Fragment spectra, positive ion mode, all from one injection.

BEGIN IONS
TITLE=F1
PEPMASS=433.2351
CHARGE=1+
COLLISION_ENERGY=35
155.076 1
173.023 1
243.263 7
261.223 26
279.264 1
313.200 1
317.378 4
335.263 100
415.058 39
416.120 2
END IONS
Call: Best ion formula, uncertain: C21H38O7P+. A better scan would help confirm this. Some main peaks are unassigned, so the spectrum may be mixed. Elutes at 48.2 min.

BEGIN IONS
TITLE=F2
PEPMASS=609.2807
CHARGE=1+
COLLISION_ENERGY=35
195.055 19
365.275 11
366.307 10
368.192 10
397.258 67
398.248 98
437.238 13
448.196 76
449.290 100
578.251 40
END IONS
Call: Tentatively Reserpine, COC(=O)C1C2CC3c4[nH]c5cc(OC)ccc5c4CCN3CC2CC(OC(=O)c2cc(OC)c(OC)c(OC)c2)C1OC (C33H40N2O9, [M+H]+). A better scan would help confirm this. Elutes at 48.7 min.
Assigned peaks: 195.055 C12H7N2O+ | 368.192 C15H30NO9+ | 398.248 C28H32NO+ | 448.196 C23H30NO8+
Chance of each structure for C33H40N2O9 [M+H]+: Reserpine, COC(=O)C1C2CC3c4[nH]c5cc(OC)ccc5c4CCN3CC2CC(OC(=O)c2cc(OC)c(OC)c(OC)c2)C1OC 0.52 | Methoserpidine, COC(=O)C1C2CC3c4[nH]c5ccc(OC)cc5c4CCN3CC2CC(OC(=O)c2cc(OC)c(OC)c(OC)c2)C1OC 0.16 | not listed 0.32

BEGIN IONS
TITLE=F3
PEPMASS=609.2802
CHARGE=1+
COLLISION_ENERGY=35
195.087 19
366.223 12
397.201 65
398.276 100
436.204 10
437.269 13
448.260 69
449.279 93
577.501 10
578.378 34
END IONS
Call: Best ion formula, uncertain: C33H41N2O9+. A better scan would help confirm this. Elutes at 48.8 min.
Assigned peaks: 195.087 C7H15O6+ | 366.223 C27H28N+ | 397.201 C24H29O5+ | 437.269 C28H37O4+ | 449.279 C28H37N2O3+

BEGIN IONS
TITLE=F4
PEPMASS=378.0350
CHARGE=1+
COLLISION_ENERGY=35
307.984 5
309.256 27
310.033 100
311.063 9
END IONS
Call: Reads as inorganic or metal-containing ion. A better scan would help confirm this. Elutes at 48.2 min.

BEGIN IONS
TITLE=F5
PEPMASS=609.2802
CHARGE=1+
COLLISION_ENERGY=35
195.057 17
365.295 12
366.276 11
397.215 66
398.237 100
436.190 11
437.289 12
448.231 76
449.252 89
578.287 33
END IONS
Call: Best ion formula, uncertain: C33H41N2O9+. Elutes at 48.5 min.
Assigned peaks: 195.057 C12H7N2O+ | 365.295 C25H37N2+

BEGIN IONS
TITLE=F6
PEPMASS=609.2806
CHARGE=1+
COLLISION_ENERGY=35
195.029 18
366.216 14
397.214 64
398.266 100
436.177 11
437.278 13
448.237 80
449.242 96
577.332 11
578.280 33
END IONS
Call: Best ion formula, uncertain: C33H41N2O9+. Elutes at 48.4 min.
Assigned peaks: 195.029 C9H7O5+ | 436.177 C25H26NO6+ | 437.278 C27H37N2O3+ | 449.242 C27H33N2O4+

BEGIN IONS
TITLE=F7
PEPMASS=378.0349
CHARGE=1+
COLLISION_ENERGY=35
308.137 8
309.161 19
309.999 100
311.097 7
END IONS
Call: Reads as inorganic or metal-containing ion. A better scan would help confirm this. Elutes at 48.6 min.

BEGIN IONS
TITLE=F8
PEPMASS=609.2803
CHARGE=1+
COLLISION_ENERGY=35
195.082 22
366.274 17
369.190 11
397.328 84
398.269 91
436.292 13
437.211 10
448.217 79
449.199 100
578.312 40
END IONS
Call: Tentatively Reserpine, COC(=O)C1C2CC3c4[nH]c5cc(OC)ccc5c4CCN3CC2CC(OC(=O)c2cc(OC)c(OC)c(OC)c2)C1OC (C33H40N2O9, [M+H]+). A better scan would help confirm this. Elutes at 48.7 min.
Assigned peaks: 195.082 C14H11O+ | 398.269 C25H36NO3+
Chance of each structure for C33H40N2O9 [M+H]+: Reserpine, COC(=O)C1C2CC3c4[nH]c5cc(OC)ccc5c4CCN3CC2CC(OC(=O)c2cc(OC)c(OC)c(OC)c2)C1OC 0.52 | Methoserpidine, COC(=O)C1C2CC3c4[nH]c5ccc(OC)cc5c4CCN3CC2CC(OC(=O)c2cc(OC)c(OC)c(OC)c2)C1OC 0.17 | not listed 0.31

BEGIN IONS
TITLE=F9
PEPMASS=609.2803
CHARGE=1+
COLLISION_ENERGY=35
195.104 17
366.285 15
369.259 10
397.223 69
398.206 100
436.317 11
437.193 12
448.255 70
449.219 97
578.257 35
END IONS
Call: Tentatively Reserpine, COC(=O)C1C2CC3c4[nH]c5cc(OC)ccc5c4CCN3CC2CC(OC(=O)c2cc(OC)c(OC)c(OC)c2)C1OC (C33H40N2O9, [M+H]+). A better scan would help confirm this. Elutes at 48.6 min.
Assigned peaks: 397.223 C21H33O7+
Chance of each structure for C33H40N2O9 [M+H]+: Reserpine, COC(=O)C1C2CC3c4[nH]c5cc(OC)ccc5c4CCN3CC2CC(OC(=O)c2cc(OC)c(OC)c(OC)c2)C1OC 0.52 | not listed 0.48

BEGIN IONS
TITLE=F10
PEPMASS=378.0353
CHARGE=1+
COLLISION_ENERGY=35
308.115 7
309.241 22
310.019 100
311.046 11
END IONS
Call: Reads as inorganic or metal-containing ion. A better scan would help confirm this. Elutes at 48.5 min.

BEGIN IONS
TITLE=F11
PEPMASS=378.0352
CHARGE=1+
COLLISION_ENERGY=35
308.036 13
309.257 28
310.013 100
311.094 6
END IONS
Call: Reads as inorganic or metal-containing ion. A better scan would help confirm this. Elutes at 48.3 min.

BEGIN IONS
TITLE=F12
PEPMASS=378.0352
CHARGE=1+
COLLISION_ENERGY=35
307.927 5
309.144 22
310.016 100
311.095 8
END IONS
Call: Reads as inorganic or metal-containing ion. A better scan would help confirm this. Elutes at 48.4 min.

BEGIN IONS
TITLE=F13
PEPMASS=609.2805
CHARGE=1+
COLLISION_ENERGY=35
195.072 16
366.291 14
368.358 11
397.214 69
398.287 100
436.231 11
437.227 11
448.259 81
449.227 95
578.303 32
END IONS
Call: Tentatively Reserpine, COC(=O)C1C2CC3c4[nH]c5cc(OC)ccc5c4CCN3CC2CC(OC(=O)c2cc(OC)c(OC)c(OC)c2)C1OC (C33H40N2O9, [M+H]+). A better scan would help confirm this. Elutes at 48.8 min.
Assigned peaks: 398.287 C29H36N+ | 437.227 C22H33N2O7+ | 449.227 C23H33N2O7+
Chance of each structure for C33H40N2O9 [M+H]+: Reserpine, COC(=O)C1C2CC3c4[nH]c5cc(OC)ccc5c4CCN3CC2CC(OC(=O)c2cc(OC)c(OC)c(OC)c2)C1OC 0.52 | Methoserpidine, COC(=O)C1C2CC3c4[nH]c5ccc(OC)cc5c4CCN3CC2CC(OC(=O)c2cc(OC)c(OC)c(OC)c2)C1OC 0.07 | not listed 0.41

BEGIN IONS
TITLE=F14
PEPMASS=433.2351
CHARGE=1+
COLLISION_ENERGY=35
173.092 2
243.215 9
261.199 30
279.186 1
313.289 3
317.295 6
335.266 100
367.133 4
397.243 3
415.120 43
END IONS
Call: Best ion formula, uncertain: C21H38O7P+. Some main peaks are unassigned, so the spectrum may be mixed. Elutes at 48.4 min.

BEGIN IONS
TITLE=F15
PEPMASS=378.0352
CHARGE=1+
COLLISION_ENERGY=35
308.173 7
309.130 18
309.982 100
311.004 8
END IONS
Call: Reads as inorganic or metal-containing ion. A better scan would help confirm this. Elutes at 48.2 min.

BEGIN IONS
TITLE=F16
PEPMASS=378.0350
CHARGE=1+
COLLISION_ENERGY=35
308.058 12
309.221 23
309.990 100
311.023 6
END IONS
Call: Reads as inorganic or metal-containing ion. A better scan would help confirm this. Elutes at 48.6 min.

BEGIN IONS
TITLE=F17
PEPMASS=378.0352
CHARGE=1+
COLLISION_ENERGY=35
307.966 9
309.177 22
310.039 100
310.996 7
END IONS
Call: Reads as inorganic or metal-containing ion. A better scan would help confirm this. Elutes at 48.2 min.

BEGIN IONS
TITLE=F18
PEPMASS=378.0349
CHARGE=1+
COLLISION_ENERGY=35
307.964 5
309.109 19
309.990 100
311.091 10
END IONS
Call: Reads as inorganic or metal-containing ion. A better scan would help confirm this. Elutes at 48.5 min.

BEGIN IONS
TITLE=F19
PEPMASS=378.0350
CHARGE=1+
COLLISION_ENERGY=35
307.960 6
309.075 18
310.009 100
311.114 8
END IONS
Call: Reads as inorganic or metal-containing ion. A better scan would help confirm this. Elutes at 48.4 min.

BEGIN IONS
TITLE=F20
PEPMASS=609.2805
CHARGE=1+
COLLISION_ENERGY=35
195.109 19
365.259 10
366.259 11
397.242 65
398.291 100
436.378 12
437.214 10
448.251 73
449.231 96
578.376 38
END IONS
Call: Best ion formula, uncertain: C33H41N2O9+. A better scan would help confirm this. Elutes at 48.7 min.

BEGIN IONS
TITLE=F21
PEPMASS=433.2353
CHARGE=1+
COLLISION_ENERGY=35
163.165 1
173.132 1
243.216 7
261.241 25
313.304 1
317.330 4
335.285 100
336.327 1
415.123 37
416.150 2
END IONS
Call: Best ion formula, uncertain: C21H38O7P+. A better scan would help confirm this. Some main peaks are unassigned, so the spectrum may be mixed. Elutes at 48.1 min.

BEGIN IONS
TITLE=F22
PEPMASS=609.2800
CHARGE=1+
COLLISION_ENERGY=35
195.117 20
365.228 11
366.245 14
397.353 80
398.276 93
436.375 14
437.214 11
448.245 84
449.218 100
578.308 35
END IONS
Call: Best ion formula, uncertain: C33H41N2O9+. A better scan would help confirm this. Elutes at 48.5 min.

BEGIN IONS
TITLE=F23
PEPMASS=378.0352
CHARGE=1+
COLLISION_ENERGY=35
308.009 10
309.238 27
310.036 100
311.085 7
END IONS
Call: Reads as inorganic or metal-containing ion. A better scan would help confirm this. Elutes at 48.3 min.

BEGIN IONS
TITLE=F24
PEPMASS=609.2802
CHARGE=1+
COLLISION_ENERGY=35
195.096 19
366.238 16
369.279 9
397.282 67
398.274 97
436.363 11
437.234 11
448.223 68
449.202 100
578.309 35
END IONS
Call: Tentatively Reserpine, COC(=O)C1C2CC3c4[nH]c5cc(OC)ccc5c4CCN3CC2CC(OC(=O)c2cc(OC)c(OC)c(OC)c2)C1OC (C33H40N2O9, [M+H]+). A better scan would help confirm this. Elutes at 48.6 min.
Assigned peaks: 195.096 C6H15N2O5+ | 369.279 C25H37O2+ | 437.234 C27H33O5+
Chance of each structure for C33H40N2O9 [M+H]+: Reserpine, COC(=O)C1C2CC3c4[nH]c5cc(OC)ccc5c4CCN3CC2CC(OC(=O)c2cc(OC)c(OC)c(OC)c2)C1OC 0.52 | Methoserpidine, COC(=O)C1C2CC3c4[nH]c5ccc(OC)cc5c4CCN3CC2CC(OC(=O)c2cc(OC)c(OC)c(OC)c2)C1OC 0.15 | not listed 0.33

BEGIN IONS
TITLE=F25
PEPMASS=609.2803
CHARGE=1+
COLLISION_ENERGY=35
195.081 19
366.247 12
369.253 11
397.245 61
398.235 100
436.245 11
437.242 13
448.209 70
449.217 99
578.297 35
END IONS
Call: Tentatively Reserpine, COC(=O)C1C2CC3c4[nH]c5cc(OC)ccc5c4CCN3CC2CC(OC(=O)c2cc(OC)c(OC)c(OC)c2)C1OC (C33H40N2O9, [M+H]+). A better scan would help confirm this. Elutes at 48.6 min.
Assigned peaks: 195.081 C14H11O+ | 369.253 C23H33N2O2+ | 437.242 C26H33N2O4+ | 449.217 C24H33O8+
Chance of each structure for C33H40N2O9 [M+H]+: Reserpine, COC(=O)C1C2CC3c4[nH]c5cc(OC)ccc5c4CCN3CC2CC(OC(=O)c2cc(OC)c(OC)c(OC)c2)C1OC 0.52 | Methoserpidine, COC(=O)C1C2CC3c4[nH]c5ccc(OC)cc5c4CCN3CC2CC(OC(=O)c2cc(OC)c(OC)c(OC)c2)C1OC 0.08 | not listed 0.40

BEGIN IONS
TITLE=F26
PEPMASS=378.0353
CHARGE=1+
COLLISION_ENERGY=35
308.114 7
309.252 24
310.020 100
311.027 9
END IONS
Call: Reads as inorganic or metal-containing ion. A better scan would help confirm this. Elutes at 48.6 min.

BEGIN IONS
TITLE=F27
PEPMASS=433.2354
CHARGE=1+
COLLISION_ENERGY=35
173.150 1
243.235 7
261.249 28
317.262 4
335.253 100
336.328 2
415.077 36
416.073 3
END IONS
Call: Best ion formula, uncertain: C21H38O7P+. A better scan would help confirm this. Some main peaks are unassigned, so the spectrum may be mixed. Elutes at 48.1 min.

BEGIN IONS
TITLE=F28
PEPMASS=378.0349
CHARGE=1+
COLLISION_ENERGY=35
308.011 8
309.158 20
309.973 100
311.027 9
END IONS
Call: Reads as inorganic or metal-containing ion. Elutes at 48.7 min.

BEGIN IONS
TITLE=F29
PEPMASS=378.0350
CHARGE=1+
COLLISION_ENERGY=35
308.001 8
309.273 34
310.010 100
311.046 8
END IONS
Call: Reads as inorganic or metal-containing ion. A better scan would help confirm this. Elutes at 48.7 min.

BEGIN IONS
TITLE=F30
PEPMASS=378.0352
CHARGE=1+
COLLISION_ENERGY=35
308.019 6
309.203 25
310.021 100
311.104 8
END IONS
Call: Reads as inorganic or metal-containing ion. A better scan would help confirm this. Elutes at 48.1 min.

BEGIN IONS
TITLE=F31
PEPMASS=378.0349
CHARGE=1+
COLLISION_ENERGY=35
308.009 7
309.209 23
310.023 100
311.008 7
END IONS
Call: Reads as inorganic or metal-containing ion. A better scan would help confirm this. Elutes at 48.5 min.

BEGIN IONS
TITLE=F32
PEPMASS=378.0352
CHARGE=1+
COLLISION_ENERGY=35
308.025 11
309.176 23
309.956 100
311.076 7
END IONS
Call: Reads as inorganic or metal-containing ion. A better scan would help confirm this. Elutes at 48.3 min.

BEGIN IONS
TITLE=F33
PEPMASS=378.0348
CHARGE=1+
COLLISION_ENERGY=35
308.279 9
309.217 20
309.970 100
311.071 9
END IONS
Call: Reads as inorganic or metal-containing ion. A better scan would help confirm this. Elutes at 48.5 min.

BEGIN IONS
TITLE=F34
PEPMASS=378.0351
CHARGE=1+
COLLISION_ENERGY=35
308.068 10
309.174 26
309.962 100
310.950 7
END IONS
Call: Reads as inorganic or metal-containing ion. A better scan would help confirm this. Elutes at 48.7 min.

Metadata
Listed for the study as a whole: Jatropha curcas, blank sample
Mass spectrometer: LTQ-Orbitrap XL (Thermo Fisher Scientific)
Run details: dev stage: stage 2; isolate: KDRI2022_SE15_JC0002; organism: Jatropha curcas; tissue: fruit
Study: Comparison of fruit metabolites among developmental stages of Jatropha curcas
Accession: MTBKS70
